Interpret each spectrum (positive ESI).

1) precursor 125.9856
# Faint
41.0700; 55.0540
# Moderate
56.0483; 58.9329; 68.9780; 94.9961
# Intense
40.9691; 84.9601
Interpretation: Likely inorganic or metal-containing ion. A better scan would help confirm this. Confidence 0.76. Retention time: 251 s.

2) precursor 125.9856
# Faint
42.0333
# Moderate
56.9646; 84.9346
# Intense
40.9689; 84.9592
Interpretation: Likely inorganic or metal-containing ion. Confidence 0.80. Retention time: 252 s.

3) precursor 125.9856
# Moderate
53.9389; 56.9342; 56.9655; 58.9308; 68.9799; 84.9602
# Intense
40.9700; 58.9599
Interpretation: Likely inorganic or metal-containing ion. A better scan would help confirm this. Confidence 0.76. Retention time: 253 s.

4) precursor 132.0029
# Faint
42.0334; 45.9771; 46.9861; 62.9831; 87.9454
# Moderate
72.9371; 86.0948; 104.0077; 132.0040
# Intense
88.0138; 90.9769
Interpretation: Likely inorganic or metal-containing ion. A better scan would help confirm this. Confidence 0.78. Retention time: 254 s.

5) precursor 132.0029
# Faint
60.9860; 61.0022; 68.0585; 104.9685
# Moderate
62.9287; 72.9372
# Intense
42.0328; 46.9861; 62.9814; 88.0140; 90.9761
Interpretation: Likely inorganic or metal-containing ion. Confidence 0.80. Retention time: 254 s.

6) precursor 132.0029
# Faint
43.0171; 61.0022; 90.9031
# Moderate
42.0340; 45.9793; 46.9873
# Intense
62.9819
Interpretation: Likely inorganic or metal-containing ion. Confidence 0.80. Retention time: 254 s.

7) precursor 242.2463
# Faint
97.1014 [C7H13+ loss of C8H19NO]; 184.1793
# Moderate
158.1575; 159.9709; 182.1867; 201.8887; 210.9537; 224.9131
# Intense
73.0644 [C4H9O+ loss of C11H23N]; 156.1764; 170.1908 [C11H24N+ loss of C4H8O]; 184.2075; 242.2478 [precursor]
Interpretation: Likely formula C15H31NO ([M+H]+, ion C15H32NO+). A better scan would help confirm this. Confidence 0.75. Retention time: 254 s.
Chance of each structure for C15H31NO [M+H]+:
- CCCCC1CCCC(CC(CC)OC)N1C (in silico) (0.06)
- 1-(3,5-dimethylcyclohexyl)-N-methyl-3-propoxypropan-1-amine, CCCOCCC(NC)C1CC(C)CC(C)C1 (0.05)
- COC(C)(C)CC(C)NC1CC(C)CC(C)C1 (0.03)
- octapinol, CCCC(CCC)CC1CCN(CCO)CC1 (0.03)
- none of these (0.83)

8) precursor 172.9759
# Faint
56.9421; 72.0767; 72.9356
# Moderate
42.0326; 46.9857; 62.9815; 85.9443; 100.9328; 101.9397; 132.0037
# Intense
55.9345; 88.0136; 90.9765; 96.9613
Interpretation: Likely inorganic or metal-containing ion. Confidence 0.80. Retention time: 254 s.

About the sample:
Species: Phaeobacter piscinae
Acquired on: 6540 Q-TOF LC/MS
Time: 72 h
Genotype: wild type
Genome: PRJNA266107
Strain: S26
Dataset: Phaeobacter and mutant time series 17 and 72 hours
